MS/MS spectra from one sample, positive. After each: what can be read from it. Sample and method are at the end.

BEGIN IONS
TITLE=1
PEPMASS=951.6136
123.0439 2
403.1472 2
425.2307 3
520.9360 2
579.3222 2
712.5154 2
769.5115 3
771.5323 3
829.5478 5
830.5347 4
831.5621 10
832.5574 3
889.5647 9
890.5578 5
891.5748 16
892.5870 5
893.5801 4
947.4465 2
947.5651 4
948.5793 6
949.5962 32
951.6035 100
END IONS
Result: Not annotated. tR 12.3 min.

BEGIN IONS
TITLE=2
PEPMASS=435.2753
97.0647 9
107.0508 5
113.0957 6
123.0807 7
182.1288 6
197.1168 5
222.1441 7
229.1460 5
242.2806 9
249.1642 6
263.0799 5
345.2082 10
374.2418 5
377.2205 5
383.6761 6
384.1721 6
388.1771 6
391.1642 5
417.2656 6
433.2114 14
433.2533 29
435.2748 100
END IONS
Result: Precursor loses H2O to 417.2656. tR 10.3 min.

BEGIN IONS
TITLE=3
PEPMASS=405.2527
97.1041 42
107.0850 31 C8H11+
125.0966 86 C8H13O+
131.0830 11
135.0802 28 C9H11O+
143.1100 11
148.0974 14
149.1005 12
153.0916 12 C9H13O2+
171.1036 41 C9H15O3+
179.0755 11
189.1108 97 C9H17O4+
190.1139 21
217.1450 73 C11H21O4+
227.1267 76 C12H19O4+
228.1301 15
245.1401 100 C12H21O5+
246.1414 27
249.1127 11
369.2240 29 C20H33O6+
387.2367 65 C20H35O7+
388.2425 12
END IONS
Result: Ion formula probably C20H37O8+. tR 9.7 min.

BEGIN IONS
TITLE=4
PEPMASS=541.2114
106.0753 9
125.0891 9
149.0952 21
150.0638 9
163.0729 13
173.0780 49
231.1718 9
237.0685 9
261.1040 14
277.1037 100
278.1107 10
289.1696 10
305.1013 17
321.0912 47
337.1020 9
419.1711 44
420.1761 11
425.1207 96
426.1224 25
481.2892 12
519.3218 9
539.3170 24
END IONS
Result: Tentative formulas, best first: C33H30N2NaO4+ (score 0.47, explains 85%). tR 10.4 min.

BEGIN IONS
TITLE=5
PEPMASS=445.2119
111.0468 9
119.0864 5 C9H11+
131.0834 5
133.0650 6 C9H9O+
147.0810 15 C10H11O+
159.0814 11 C11H11O+
159.1163 7 C12H15+
161.0972 6 C11H13O+
175.0763 13 C11H11O2+
183.1147 5 C14H15+
187.1116 17 C13H15O+
189.0936 15
193.0861 42 C11H13O3+
199.1096 11 C14H15O+
201.1280 13 C14H17O+
211.1093 7 C15H15O+
217.1252 15
219.1374 6 C14H19O2+
229.1240 12 C15H17O2+
247.1327 19 C15H19O3+
265.1429 100 C15H21O4+
266.1444 10
END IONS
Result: Tentatively dihydrophaseic acid 4-O-glucoside, CC(C=CC1(O)C2(C)COC1(C)CC(OC1OC(CO)C(O)C(O)C1O)C2)=CC(=O)O or a related isomer (C21H32O10, [M+H]+). Likely class: Prenol lipids. This scan alone may not settle the call. tR 8.4 min.
Candidates for C21H32O10 [M+H]+, with the chance of each: dihydrophaseic acid 4-O-glucoside, CC(C=CC1(O)C2(C)COC1(C)CC(OC1OC(CO)C(O)C(O)C1O)C2)=CC(=O)O, p=0.63; none of these, p=0.37

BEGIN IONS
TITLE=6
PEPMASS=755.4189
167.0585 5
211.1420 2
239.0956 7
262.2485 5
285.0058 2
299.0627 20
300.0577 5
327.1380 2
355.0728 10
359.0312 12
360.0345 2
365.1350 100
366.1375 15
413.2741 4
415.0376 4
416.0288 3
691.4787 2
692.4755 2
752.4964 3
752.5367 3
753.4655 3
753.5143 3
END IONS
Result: Not annotated. tR 13.0 min.

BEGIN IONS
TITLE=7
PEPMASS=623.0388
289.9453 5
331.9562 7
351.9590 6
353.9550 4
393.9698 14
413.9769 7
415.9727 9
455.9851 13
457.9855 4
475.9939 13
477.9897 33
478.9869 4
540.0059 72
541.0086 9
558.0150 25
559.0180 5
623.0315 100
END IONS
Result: Likely inorganic or metal-containing ion. This scan alone may not settle the call. tR 0.0 min.

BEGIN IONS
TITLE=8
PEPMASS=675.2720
111.0839 5
137.0602 7 C8H9O2+
151.0406 100 C8H7O3+
152.0405 13
163.0748 10 C10H11O2+
169.0481 9 C8H9O4+
181.0484 13 C9H9O4+
181.0866 4
271.1106 4
295.0820 10 C14H15O7+
313.0944 10 C14H17O8+
335.1797 6 C26H23+
337.1090 9
357.1339 6 C20H21O6+
363.1819 5 C20H27O6+
365.1410 12
393.1768 5 C17H29O10+
401.1223 4
417.1611 4 C15H29O13+
617.2606 8 C32H41O12+
618.2576 5
633.2158 4
END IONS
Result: Ion formula probably C34H43O14+. This scan alone may not settle the call. tR 9.1 min.
Candidates for C34H42O14 [M+H]+, with the chance of each: COc1cc(CC(CO)C(CO)Cc2ccc(OC3OC(COC(=O)c4ccc(O)c(OC)c4)C(O)C(O)C3O)c(OC)c2)ccc1O, p=0.22; none of these, p=0.78

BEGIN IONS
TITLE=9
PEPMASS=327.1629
104.0597 12
121.0642 16 C8H9O+
123.9666 8
131.0531 22
133.0640 10 C9H9O+
135.0766 16
137.0593 100 C8H9O2+
138.0639 15
145.0641 8 C10H9O+
149.1011 8
162.0712 11
163.0767 10 C10H11O2+
173.0717 8
180.1372 8
181.0496 23 C9H9O4+
201.0886 9 C13H13O2+
211.0762 10 C14H11O2+
217.1098 8
219.0864 9
285.1031 8
325.1628 10
325.1959 17
END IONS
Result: Ion C20H23O4+, likely [M+H]+ of C20H22O4; structure open. This scan alone may not settle the call. tR 8.7 min.

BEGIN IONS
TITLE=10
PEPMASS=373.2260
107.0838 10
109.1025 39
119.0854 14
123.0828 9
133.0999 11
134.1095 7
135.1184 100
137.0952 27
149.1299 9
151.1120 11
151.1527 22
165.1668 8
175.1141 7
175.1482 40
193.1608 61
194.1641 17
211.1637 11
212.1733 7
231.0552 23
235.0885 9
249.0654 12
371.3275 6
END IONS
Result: Precursor loses C6H12O6 to 193.1608. Small ions: 135.1184 C10H15+, 109.1025 C8H13+. tR 8.9 min.

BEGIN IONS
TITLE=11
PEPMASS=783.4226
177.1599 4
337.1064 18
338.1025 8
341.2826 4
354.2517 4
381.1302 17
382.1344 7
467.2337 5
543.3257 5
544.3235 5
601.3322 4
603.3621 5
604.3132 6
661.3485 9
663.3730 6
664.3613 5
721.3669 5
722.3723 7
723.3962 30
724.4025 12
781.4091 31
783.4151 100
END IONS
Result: Precursor loses C2H4O2 to 723.3962, C6H12O6 to 603.3621. tR 10.9 min.

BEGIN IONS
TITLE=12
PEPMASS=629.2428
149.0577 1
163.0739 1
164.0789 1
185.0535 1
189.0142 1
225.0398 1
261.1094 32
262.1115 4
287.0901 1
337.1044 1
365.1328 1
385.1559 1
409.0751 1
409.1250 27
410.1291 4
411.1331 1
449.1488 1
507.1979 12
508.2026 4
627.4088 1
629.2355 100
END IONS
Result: Ion formula probably C34H38NaO10+. tR 11.6 min.

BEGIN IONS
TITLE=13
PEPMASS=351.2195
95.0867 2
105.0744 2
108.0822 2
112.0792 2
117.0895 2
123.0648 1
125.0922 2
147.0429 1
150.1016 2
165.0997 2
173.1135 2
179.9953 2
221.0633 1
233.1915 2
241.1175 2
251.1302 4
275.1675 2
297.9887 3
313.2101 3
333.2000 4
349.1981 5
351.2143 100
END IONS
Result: Small ions: 108.0822 C7H10N+, 95.0867 C7H11+. tR 9.7 min.

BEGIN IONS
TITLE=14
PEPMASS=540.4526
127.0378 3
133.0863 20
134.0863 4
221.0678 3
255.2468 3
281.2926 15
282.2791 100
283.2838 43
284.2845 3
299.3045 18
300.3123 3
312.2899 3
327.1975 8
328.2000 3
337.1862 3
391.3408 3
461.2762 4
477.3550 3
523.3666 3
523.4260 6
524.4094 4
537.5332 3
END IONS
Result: Tentative formulas, best first: C34H58N3O2+ (score 0.75, explains 77%). Top candidate: [M+H]+ of C34H57N3O2. If C34H58N3O2+: peaks explained: 523.4260 C34H55N2O2+, 299.3045 C18H39N2O+, 282.2791 C18H36NO+, 281.2926 C18H37N2+. tR 12.5 min.

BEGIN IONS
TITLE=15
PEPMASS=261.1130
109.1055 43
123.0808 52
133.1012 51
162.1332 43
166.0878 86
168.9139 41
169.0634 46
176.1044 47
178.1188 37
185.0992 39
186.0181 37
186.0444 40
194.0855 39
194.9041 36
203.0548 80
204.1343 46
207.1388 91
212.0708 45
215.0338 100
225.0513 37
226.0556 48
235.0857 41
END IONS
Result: Ion formula probably C13H18NaO4+. Another ion of the same compound would help confirm this. tR 9.9 min.

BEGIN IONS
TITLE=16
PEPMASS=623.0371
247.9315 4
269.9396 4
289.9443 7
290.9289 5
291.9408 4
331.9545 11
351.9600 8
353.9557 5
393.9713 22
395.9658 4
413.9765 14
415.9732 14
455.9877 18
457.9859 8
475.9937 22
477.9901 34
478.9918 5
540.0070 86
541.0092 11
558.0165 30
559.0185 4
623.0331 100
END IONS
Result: Likely inorganic or metal-containing ion. This scan alone may not settle the call. tR 1.1 min.

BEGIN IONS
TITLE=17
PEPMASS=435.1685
107.0479 13 C7H7O+
156.0445 4
167.0691 27 C9H11O3+
177.0918 5 C11H13O2+
181.0492 100 C9H9O4+
182.0512 13
187.0793 12
201.0533 4 C12H9O3+
205.0852 5 C12H13O3+
206.0565 5
207.0631 6 C11H11O4+
217.1028 5 C17H13+
219.0662 5 C12H11O4+
221.0816 6 C12H13O4+
233.0822 32 C13H13O4+
234.0886 4
235.0961 7 C13H15O4+
257.0005 5
295.0980 5
367.1173 7 C21H19O6+
387.1515 8
417.1569 6 C22H25O8+
END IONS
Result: Ion formula probably C22H27O9+. This scan alone may not settle the call. tR 8.6 min.
Candidates for C22H26O9 [M+H]+, with the chance of each: Ciwujiatone, COc1cc(C(=O)C2COC(c3cc(OC)c(O)c(OC)c3)C2CO)cc(OC)c1O, p=0.30; none of these, p=0.70

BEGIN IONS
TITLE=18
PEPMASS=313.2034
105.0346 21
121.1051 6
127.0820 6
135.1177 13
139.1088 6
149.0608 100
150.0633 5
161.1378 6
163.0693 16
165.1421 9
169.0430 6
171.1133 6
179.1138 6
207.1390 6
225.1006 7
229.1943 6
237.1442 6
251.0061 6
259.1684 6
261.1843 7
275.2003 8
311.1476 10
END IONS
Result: Small ions: 135.1177 C10H15+. tR 10.2 min.

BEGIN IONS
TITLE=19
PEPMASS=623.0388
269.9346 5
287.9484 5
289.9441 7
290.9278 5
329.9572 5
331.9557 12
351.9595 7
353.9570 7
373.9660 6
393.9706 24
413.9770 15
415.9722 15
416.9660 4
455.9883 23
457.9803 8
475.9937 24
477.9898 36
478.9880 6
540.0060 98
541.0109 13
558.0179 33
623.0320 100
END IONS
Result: Likely inorganic or metal-containing ion. This scan alone may not settle the call. tR 4.7 min.

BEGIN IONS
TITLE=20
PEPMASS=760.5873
97.1055 21
133.0872 100 C6H13O3+
141.1622 18 C10H21+
155.1765 12
177.1118 80 C8H17O4+
178.1134 22
191.1813 13 C14H23+
197.2267 20 C14H29+
221.1374 19 C10H21O5+
241.2529 15 C16H33O+
265.1645 16 C12H25O6+
285.2790 46 C18H37O2+
286.2813 19
329.3011 26
365.1349 17
547.3278 14 C24H51O13+
703.4478 30
704.4391 16
743.5453 16 C38H79O13+
744.5569 16
756.5353 12
758.5429 13
END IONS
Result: Ion formula probably C38H82NO13+. This scan alone may not settle the call. tR 12.5 min.
Candidates for C38H78O13 [M+NH4]+, with the chance of each: CCCCCCCCCCCCCCOCCOCCOCCOCCOCCOCCOCCOCCOCCOCCOCCOCCO, p=0.24; none of these, p=0.76

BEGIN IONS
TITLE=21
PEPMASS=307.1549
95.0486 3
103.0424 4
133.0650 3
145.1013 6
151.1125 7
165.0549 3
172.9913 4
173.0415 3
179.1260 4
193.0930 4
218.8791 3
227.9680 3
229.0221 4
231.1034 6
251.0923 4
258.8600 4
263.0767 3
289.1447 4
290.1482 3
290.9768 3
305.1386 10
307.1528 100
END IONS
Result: Ion formula probably C17H23O5+. tR 9.2 min.

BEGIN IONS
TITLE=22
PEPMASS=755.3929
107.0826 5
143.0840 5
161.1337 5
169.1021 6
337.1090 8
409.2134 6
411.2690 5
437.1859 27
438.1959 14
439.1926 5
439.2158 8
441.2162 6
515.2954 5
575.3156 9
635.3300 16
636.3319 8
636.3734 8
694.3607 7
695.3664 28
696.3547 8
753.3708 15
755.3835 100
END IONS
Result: Precursor loses C2H4O2 to 695.3664. tR 10.7 min.

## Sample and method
Organism listed for the study: Colostethus panamansis
Instrument: maXis
Setting: dorsal skin
Extract: ethyl acetate
Medium: R2A broth
Title: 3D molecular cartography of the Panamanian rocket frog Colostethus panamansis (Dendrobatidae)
Tags: Colostethus panamansis, 3D molecular cartography, skin-associated bacteria
